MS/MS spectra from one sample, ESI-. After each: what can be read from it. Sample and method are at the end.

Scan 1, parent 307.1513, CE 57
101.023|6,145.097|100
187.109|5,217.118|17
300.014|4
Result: Likely fructosyl-lysine, NC(CCCCNCC(=O)C(O)C(O)C(O)CO)C(=O)O (C12H24N2O7, [M-H]-). Class: Carboxylic acids and derivatives. Elutes at 3.0 min.
Annotated peaks: 101.023 C4H5O3- | 145.097 C6H13N2O2- | 217.118 C9H17N2O4-
Candidates for C12H24N2O7 [M-H]-, with the chance of each: fructosyl-lysine, NC(CCCCNCC(=O)C(O)C(O)C(O)CO)C(=O)O 0.85 | something else 0.15

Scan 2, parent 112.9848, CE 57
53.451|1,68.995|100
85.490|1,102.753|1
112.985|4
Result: Likely Trifluoroacetic acid, O=C(O)C(F)(F)F (C2HF3O2, [M-H]-). A better scan would help confirm this. Elutes at 3.0 min.
Annotated peaks: 68.995 CF3- | 112.985 C2F3O2- (precursor)
Candidates for C2HF3O2 [M-H]-, with the chance of each: Trifluoroacetic acid, O=C(O)C(F)(F)F 0.77 | something else 0.23

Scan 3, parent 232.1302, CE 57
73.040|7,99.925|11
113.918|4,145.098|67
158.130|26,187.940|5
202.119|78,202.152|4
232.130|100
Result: [M-H]- of C9H19N3O4; a weak lead is Seryl-lysine, NCCCCC(NC(=O)C(N)CO)C(=O)O or something close to it. Elutes at 3.0 min.
Annotated peaks: 73.040 C2H5N2O- | 145.098 C6H13N2O2- | 158.130 C7H16N3O- | 202.119 C8H16N3O3- | 232.130 C9H18N3O4- (precursor)
Candidates for C9H19N3O4 [M-H]-, with the chance of each: Seryl-lysine, NCCCCC(NC(=O)C(N)CO)C(=O)O 0.69 | something else 0.31

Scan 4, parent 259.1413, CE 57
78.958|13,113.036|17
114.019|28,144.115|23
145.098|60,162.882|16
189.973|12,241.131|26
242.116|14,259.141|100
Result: C10H19N4O4-; most likely C10H20N4O4 as [M-H]-. No structure assigned. A better scan would help confirm this. Elutes at 3.0 min.
Annotated peaks: 113.036 C4H5N2O2- | 114.019 C4H4NO3- | 145.098 C6H13N2O2- | 259.141 C10H19N4O4- (precursor)
Candidates for C10H20N4O4 [M-H]-, with the chance of each: Asparaginyl-Lysine, NCCCCC(NC(=O)C(N)CC(N)=O)C(=O)O 0.20 | NC(=O)CC(N)C(=O)NCCCCC(N)C(=O)O (in silico) 0.10 | something else 0.70

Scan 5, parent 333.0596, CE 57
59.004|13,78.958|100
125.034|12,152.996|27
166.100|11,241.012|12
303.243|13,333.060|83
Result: Precursor loses C6H12O6 to 152.996. Tentative formulas, best first: C10H14N4O7P-, score 0.73. Top candidate: [M-H]- of C10H15N4O7P. Assuming C10H14N4O7P-: peaks explained: 241.012 C7H6N4O4P-, 125.034 C5H5N2O2-, 78.958 O3P-. Elutes at 3.0 min.

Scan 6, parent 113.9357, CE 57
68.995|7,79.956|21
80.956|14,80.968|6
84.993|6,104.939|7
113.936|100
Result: Reads as inorganic or metal-containing ion. A better scan would help confirm this. Elutes at 3.1 min.

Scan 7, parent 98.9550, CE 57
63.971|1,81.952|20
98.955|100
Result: Reads as inorganic or metal-containing ion. A better scan would help confirm this. Elutes at 3.1 min.

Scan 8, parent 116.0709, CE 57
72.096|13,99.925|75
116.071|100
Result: Ion formula probably C5H10NO2-. A better scan would help confirm this. Elutes at 3.1 min.

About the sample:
MS platform: Thermo Q Exactive HF hybrid Orbitrap
Preparation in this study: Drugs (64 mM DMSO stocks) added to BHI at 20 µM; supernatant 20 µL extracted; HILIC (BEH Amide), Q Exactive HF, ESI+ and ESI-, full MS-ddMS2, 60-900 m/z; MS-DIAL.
Sample metadata: run type: medium control; dose: 20 µM; medium: Brain Heart Infusion; material: bacterial growth medium; chromatography: HILIC; ACQUITY UPLC BEH Amide (150 x 2.1mm,1.7um)
Project: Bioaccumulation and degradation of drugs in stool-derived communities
